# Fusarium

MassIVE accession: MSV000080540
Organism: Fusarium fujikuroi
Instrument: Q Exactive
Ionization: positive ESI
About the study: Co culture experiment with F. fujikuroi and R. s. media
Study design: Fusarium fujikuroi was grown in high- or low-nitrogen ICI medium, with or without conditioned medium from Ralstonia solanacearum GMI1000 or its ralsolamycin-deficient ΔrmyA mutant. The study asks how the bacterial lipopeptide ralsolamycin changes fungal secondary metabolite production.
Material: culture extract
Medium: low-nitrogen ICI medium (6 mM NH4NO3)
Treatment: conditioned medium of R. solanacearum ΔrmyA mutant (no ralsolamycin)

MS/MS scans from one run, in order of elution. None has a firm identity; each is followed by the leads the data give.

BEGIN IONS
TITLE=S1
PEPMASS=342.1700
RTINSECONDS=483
151.0392 100 C8H7O3+
299.0191 84
101.0605 77 C5H9O2+
115.0758 51 C6H11O2+
105.0706 50 C8H9+
144.0659 48
325.0708 44
196.1341 30 C11H18NO2+
73.0658 29 C4H9O+
265.1226 28 C18H17O2+ (loss of C2H7NO2)
END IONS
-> Ion formula probably C20H24NO4+.

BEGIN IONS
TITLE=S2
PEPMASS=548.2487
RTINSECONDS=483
135.0809 100 C9H11O+
79.0222 72
209.1172 51 C12H17O3+
173.0961 45 C12H13O+
227.0839 42
191.1070 29 C12H15O2+
336.1593 28 C21H22NO3+
117.0551 26 C5H9O3+
546.2768 26
161.0960 23 C11H13O+
END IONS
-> Ion formula probably C28H38NO10+.

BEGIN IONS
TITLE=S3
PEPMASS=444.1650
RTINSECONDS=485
353.2477 100
135.0809 89 C9H11O+
352.1547 83 C21H22NO4+ (loss of C2H4O4)
370.1652 58 C21H24NO5+ (loss of C2H2O3)
212.1199 50 C15H16O+•
335.2375 49
211.1123 46 C15H15O+
337.2530 43
185.1329 40 C14H17+
354.2514 33
END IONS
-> Ion formula probably C23H26NO8+.

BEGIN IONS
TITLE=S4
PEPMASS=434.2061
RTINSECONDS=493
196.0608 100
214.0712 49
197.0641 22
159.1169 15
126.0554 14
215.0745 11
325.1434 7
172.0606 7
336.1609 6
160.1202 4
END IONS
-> Small ions: 159.1169 C12H15+, 126.0554 C6H8NO2+. No confident formula. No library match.

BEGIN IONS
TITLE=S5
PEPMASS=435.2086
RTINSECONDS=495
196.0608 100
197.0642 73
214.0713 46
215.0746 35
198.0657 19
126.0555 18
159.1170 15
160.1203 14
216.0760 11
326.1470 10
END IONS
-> Small ions: 159.1170 C12H15+, 126.0555 C6H8NO2+. No confident formula. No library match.

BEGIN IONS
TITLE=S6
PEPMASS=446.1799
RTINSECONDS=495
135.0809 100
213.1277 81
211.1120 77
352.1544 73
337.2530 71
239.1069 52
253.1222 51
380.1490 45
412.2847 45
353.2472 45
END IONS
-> Small ions: 135.0809 C9H11O+. Ranked ion formulas (unconfirmed): C23H28NO8+ (score 0.42, explains 75%). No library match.

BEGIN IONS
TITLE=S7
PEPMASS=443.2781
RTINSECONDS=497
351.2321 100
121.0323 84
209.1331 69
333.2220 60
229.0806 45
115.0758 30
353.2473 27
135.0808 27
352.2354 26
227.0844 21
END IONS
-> Small ions: 135.0808 C9H11O+, 115.0758 C6H11O2+. No confident formula. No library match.

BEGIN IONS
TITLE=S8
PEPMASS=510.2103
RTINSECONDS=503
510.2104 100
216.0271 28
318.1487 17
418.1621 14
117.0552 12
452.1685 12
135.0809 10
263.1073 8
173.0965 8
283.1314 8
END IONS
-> Small ions: 135.0809 C9H11O+, 117.0552 C5H9O3+. No confident formula. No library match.

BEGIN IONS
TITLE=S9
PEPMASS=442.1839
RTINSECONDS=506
337.1410 100 C19H22NaO4+
353.0657 75
259.0602 30 C14H11O5+
325.0706 29 C16H14NaO6+
338.1441 24
354.0686 18
115.0759 17 C6H11O2+
121.0323 15
353.1321 14
425.1239 12
END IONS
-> Ion formula probably C22H29NNaO7+. This ion alone may not settle the call.

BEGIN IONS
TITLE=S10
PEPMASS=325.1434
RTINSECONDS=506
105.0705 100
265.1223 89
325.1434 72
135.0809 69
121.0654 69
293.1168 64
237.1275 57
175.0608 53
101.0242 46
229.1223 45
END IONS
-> Small ions: 135.0809 C9H11O+, 121.0654 C8H9O+, 105.0705 C8H9+, 101.0242 C4H5O3+. No confident formula. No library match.

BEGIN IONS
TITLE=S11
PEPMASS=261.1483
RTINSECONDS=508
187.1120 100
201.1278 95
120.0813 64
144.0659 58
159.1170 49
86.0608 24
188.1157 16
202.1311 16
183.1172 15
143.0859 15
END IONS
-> Neutral losses: C2H4O2 to 201.1278. Small ions: 159.1170 C12H15+, 143.0859 C11H11+, 86.0608 C4H8NO+. No confident formula. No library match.

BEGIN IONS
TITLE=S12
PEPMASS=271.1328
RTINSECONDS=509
211.1120 100 C15H15O+ (loss of C2H4O2)
101.0604 23 C5H9O2+
212.1158 19
71.0865 17 C5H11+
183.1170 15 C14H15+ (loss of C3H4O3)
239.1066 15 C16H15O2+ (loss of CH4O)
139.0757 14 C8H11O2+
73.0658 13 C4H9O+
157.0861 13 C8H13O3+
213.1279 10 C15H17O+ (loss of C2H2O2)
END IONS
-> Ion formula probably C17H19O3+.
Chance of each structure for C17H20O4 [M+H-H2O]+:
  C=C1C(=O)OC2C1CCC(=C)C1CC(OC(C)=O)C(=C)C12, p=0.14
  other, p=0.86

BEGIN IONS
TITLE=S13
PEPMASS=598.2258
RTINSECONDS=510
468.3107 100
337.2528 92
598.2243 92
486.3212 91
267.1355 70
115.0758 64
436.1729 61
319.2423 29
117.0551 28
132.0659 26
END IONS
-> Small ions: 132.0659 C5H10NO3+, 117.0551 C5H9O3+, 115.0758 C6H11O2+. No confident formula. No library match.

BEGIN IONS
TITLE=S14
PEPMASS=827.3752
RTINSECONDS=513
293.1537 100 C20H21O2+
213.1278 67 C15H17O+
318.1490 52 C21H20NO2+
239.1067 43 C16H15O2+
364.1546 43 C22H22NO4+
170.0451 38 C7H8NO4+
378.1707 34 C23H24NO4+
336.1604 33 C21H22NO3+
335.1653 23 C22H23O3+
353.1748 22 C22H25O4+
END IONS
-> Ion formula probably C46H55N2O12+. This scan alone may not settle the call.

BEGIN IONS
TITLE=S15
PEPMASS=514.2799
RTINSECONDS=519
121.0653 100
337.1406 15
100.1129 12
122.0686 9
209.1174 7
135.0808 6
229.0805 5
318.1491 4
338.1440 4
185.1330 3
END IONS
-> Small ions: 135.0808 C9H11O+, 121.0653 C8H9O+, 100.1129 C6H14N+. No confident formula. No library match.
